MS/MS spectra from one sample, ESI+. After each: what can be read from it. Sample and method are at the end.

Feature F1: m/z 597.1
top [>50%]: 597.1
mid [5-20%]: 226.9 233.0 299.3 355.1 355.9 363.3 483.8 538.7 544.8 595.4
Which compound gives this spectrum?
Reads as inorganic or metal-containing ion. Estimated probability 0.65. RT = 15.7 min

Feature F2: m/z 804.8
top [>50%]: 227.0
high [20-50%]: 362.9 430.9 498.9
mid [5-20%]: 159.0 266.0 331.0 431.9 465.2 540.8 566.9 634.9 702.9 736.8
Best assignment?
Reads as salt cluster ion (C11H9O19F6Na9K+). A better scan would help confirm this. Estimated probability 0.74. RT = 20.0 min

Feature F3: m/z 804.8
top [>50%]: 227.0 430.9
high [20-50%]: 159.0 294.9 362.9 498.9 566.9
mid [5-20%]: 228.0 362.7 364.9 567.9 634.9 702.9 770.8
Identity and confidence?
Reads as salt cluster ion (C11H9O19F6Na9K+). Estimated probability 0.75. RT = 20.0 min

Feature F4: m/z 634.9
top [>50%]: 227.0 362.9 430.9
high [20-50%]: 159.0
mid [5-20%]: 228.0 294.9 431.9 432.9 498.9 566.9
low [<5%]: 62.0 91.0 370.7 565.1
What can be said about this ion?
Reads as inorganic or metal-containing ion. Estimated probability 0.80. RT = 20.1 min

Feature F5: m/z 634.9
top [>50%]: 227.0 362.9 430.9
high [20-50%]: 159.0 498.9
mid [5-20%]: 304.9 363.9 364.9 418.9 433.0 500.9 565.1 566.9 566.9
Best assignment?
Reads as inorganic or metal-containing ion. Estimated probability 0.65. RT = 20.1 min

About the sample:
Species named by the depositors: Microbial and fungal isolates from lichen
MS platform: maXis
Material: agar culture extract
Dataset: Lichen isolates
